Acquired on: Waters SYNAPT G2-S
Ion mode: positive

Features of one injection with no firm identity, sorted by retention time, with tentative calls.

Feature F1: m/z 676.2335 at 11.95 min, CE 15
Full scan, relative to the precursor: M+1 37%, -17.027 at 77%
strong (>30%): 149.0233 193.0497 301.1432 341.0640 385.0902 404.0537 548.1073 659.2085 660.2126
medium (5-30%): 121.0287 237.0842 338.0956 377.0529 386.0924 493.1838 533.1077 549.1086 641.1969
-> No formula scored well. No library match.

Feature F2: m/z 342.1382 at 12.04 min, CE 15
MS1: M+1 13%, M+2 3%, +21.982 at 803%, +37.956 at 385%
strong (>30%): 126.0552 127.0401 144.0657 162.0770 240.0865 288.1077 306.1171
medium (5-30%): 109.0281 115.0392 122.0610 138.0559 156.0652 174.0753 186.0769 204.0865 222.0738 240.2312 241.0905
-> C12H24NO10+; most likely C12H23NO10 as [M+H]+. No structure assigned.
Chance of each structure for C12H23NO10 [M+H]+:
0.10 O=C(CNC1C(O)OC(CO)C(O)C1O)C(O)C(O)C(O)CO
0.06 O=CC(NCC(=O)C(O)C(O)C(O)CO)C(O)C(O)C(O)CO (in silico)
0.84 something else
Assigned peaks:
288.1077 C12H18NO7+
240.0865 C11H14NO5+
204.0865 C8H14NO5+
186.0769 C8H12NO4+
162.0770 C6H12NO4+
156.0652 C7H10NO3+
144.0657 C6H10NO3+
138.0559 C7H8NO2+
127.0401 C6H7O3+
126.0552 C6H8NO2+
122.0610 C7H8NO+
115.0392 C5H7O3+
109.0281 C6H5O2+

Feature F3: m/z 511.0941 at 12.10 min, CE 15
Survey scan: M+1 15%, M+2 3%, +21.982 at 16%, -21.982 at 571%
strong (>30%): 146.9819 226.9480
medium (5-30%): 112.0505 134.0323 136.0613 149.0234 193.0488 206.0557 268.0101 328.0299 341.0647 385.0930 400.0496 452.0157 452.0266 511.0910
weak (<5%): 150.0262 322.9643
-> Tentatively Citicoline, C[N+](C)(C)CCOP(=O)(O)OP(=O)([O-])OCC1OC(n2ccc(N)nc2=O)C(O)C1O (C14H26N4O11P2, [M+Na]+).
Chance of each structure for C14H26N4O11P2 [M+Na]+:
0.62 Citicoline, C[N+](C)(C)CCOP(=O)(O)OP(=O)([O-])OCC1OC(n2ccc(N)nc2=O)C(O)C1O
0.38 something else
Assigned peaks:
385.0930 C12H23N2O8P2+
226.9480 C2H6NaO7P2+
146.9819 C2H5NaO4P+
136.0613 C4H10NO4+
134.0323 C4H5N3NaO+
112.0505 C4H6N3O+

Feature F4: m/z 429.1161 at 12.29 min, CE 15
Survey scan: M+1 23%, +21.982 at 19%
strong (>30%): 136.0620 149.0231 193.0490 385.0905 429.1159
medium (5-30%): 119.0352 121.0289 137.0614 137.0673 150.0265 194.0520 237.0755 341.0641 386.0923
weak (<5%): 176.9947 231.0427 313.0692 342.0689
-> Fragments with one fitting formula: 136.0620 C5H6N5+, 119.0352 C5H3N4+. Commonly read as 136.0620 (protonated adenine), though other structures fit. No formula scored well. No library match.

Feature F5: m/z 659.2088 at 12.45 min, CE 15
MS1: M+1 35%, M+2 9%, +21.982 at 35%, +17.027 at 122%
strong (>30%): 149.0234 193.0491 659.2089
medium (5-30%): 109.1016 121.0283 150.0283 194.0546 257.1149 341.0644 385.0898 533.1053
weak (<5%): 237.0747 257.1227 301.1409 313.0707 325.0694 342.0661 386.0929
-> Fragments with one fitting formula: 121.0283 C7H5O2+, 109.1016 C8H13+. No formula scored well. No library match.

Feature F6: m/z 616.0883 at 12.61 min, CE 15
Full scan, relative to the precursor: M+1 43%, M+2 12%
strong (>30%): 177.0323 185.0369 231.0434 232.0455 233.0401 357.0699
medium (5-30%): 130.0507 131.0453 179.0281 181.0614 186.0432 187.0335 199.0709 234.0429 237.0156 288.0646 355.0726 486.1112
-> No formula scored well. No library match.

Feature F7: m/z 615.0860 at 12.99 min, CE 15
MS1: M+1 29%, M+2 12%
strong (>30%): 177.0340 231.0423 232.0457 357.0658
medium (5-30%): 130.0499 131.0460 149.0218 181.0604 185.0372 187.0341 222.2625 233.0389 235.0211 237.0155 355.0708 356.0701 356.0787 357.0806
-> Fragments with one fitting formula: 130.0499 C5H8NO3+. No formula scored well. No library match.

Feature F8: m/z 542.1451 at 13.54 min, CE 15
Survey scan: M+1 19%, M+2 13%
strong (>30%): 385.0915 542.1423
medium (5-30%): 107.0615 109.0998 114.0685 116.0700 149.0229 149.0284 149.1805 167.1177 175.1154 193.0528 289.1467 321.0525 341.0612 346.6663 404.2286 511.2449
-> Fragments with one fitting formula: 167.1177 C9H15N2O+. No formula scored well. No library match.

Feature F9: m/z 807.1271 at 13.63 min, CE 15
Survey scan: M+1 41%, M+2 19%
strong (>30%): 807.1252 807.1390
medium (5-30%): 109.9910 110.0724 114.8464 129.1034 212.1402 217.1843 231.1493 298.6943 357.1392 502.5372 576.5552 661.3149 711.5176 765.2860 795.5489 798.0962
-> No formula scored well. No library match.

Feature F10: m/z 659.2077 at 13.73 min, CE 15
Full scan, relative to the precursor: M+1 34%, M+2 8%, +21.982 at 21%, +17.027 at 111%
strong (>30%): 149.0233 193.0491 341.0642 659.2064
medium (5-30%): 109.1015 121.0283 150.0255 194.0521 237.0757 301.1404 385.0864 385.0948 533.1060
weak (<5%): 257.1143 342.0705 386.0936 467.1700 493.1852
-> Fragments with one fitting formula: 121.0283 C7H5O2+, 109.1015 C8H13+. No formula scored well. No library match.

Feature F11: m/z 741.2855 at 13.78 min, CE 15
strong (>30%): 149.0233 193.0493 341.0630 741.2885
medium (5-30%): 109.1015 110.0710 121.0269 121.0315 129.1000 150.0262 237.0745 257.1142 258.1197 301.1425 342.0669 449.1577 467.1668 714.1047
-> Fragments with one fitting formula: 110.0710 C5H8N3+, 109.1015 C8H13+. No formula scored well. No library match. The spectrum may be mixed.

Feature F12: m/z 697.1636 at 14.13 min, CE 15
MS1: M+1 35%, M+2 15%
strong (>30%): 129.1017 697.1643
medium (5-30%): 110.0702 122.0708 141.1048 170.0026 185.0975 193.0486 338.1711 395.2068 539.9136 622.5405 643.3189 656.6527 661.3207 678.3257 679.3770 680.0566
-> No formula scored well. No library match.

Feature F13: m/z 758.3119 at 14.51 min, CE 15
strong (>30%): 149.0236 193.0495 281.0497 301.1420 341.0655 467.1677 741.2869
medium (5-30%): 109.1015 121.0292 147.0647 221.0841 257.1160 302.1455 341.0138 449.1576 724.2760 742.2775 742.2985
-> Fragments with one fitting formula: 109.1015 C8H13+. No formula scored well. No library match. The spectrum may be mixed.

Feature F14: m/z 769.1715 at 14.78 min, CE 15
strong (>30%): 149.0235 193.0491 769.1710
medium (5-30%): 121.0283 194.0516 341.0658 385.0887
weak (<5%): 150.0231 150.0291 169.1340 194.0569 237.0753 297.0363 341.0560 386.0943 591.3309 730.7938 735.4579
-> Tentatively O=C1OCCOC(=O)c2ccc(cc2)C(=O)OCCOC(=O)c2ccc(cc2)C(=O)OCCOC(=O)c2ccc(cc2)C(=O)OCCOC(=O)c2ccc1cc2 (C40H32O16, [M+H]+). The spectrum may be mixed.
Chance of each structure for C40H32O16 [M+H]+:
0.54 O=C1OCCOC(=O)c2ccc(cc2)C(=O)OCCOC(=O)c2ccc(cc2)C(=O)OCCOC(=O)c2ccc(cc2)C(=O)OCCOC(=O)c2ccc1cc2
0.46 something else
Assigned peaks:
769.1710 C40H33O16+ precursor
341.0658 C18H13O7+
121.0283 C7H5O2+

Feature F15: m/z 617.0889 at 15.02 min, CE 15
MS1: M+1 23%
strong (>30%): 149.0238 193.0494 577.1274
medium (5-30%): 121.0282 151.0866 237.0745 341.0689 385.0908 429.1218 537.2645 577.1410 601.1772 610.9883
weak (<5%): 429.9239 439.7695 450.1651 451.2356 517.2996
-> Fragments with one fitting formula: 151.0866 C8H11N2O+, 121.0282 C7H5O2+. No formula scored well. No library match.

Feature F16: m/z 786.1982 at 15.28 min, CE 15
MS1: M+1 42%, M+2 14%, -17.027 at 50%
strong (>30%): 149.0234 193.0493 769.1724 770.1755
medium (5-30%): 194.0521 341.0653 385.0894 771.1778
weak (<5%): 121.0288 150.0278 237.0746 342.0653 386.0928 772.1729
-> Tentatively O=C1OCCOC(=O)c2ccc(cc2)C(=O)OCCOC(=O)c2ccc(cc2)C(=O)OCCOC(=O)c2ccc(cc2)C(=O)OCCOC(=O)c2ccc1cc2 (C40H32O16, [M+NH4]+).
Chance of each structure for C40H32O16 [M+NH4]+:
0.53 O=C1OCCOC(=O)c2ccc(cc2)C(=O)OCCOC(=O)c2ccc(cc2)C(=O)OCCOC(=O)c2ccc(cc2)C(=O)OCCOC(=O)c2ccc1cc2
0.47 something else
Assigned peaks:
341.0653 C18H13O7+
121.0288 C7H5O2+

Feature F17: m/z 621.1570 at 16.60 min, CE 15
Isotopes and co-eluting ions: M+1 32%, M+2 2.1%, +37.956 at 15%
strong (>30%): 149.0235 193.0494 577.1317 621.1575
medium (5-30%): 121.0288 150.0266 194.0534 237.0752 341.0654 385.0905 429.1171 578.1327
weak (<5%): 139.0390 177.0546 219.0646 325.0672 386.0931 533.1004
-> Tentatively O=C1OCCOCCOC(=O)c2ccc(cc2)C(=O)OCCOC(=O)c2ccc(cc2)C(=O)OCCOC(=O)c2ccc1cc2 (C32H28O13, [M+H]+).
Chance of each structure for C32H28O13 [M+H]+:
0.57 O=C1OCCOCCOC(=O)c2ccc(cc2)C(=O)OCCOC(=O)c2ccc(cc2)C(=O)OCCOC(=O)c2ccc1cc2
0.43 something else
Assigned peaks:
621.1575 C32H29O13+ precursor
341.0654 C18H13O7+
237.0752 C12H13O5+
121.0288 C7H5O2+

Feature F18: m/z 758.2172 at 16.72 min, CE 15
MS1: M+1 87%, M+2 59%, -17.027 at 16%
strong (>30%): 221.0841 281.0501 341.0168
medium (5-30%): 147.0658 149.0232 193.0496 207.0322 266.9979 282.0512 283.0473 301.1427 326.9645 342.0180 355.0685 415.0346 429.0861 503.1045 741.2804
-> Fragments with one fitting formula: 147.0658 C6H11O4+. No formula scored well. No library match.

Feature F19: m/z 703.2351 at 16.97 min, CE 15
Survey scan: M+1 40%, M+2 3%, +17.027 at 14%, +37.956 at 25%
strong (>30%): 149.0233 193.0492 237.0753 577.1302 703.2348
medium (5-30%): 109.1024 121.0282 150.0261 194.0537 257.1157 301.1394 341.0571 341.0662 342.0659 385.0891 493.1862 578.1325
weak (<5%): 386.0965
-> Fragments with one fitting formula: 121.0282 C7H5O2+. No formula scored well. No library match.

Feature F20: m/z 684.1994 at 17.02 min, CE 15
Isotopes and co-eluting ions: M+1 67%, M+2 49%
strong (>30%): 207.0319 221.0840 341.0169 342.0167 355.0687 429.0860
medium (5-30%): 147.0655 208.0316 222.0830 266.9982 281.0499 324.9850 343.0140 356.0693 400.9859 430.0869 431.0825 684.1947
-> Fragments with one fitting formula: 147.0655 C6H11O4+. No formula scored well. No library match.

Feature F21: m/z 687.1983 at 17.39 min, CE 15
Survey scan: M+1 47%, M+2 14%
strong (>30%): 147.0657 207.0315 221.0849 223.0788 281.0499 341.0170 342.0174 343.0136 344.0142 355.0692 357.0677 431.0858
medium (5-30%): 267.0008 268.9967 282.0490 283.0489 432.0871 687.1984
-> Fragments with one fitting formula: 147.0657 C6H11O4+. No formula scored well. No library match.

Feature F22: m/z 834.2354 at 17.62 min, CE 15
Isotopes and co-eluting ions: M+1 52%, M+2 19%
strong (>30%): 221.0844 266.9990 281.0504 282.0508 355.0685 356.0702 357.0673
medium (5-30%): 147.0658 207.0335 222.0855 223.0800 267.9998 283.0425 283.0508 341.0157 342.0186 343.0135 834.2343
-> Fragments with one fitting formula: 147.0658 C6H11O4+. No formula scored well. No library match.

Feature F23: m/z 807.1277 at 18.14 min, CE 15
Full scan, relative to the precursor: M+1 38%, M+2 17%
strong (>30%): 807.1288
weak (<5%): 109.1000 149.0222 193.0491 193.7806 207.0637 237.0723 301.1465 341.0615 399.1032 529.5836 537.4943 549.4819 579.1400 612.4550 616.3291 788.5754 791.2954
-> Best ion formula, uncertain: C40H32KO16+. Another ion of the same compound would help confirm this.

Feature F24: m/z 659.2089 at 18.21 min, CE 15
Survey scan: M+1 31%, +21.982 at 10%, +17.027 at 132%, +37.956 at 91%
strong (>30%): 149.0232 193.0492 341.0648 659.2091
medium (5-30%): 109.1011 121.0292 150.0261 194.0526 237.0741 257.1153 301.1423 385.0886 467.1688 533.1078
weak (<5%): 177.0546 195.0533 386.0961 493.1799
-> Fragments with one fitting formula: 109.1011 C8H13+. No formula scored well. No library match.

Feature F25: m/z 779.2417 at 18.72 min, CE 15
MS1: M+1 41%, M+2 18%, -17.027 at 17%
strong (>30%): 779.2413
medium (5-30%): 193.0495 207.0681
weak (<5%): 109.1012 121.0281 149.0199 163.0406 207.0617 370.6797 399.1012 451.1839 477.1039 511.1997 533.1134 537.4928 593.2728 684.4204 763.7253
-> Fragments with one fitting formula: 121.0281 C7H5O2+, 109.1012 C8H13+. No formula scored well. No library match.
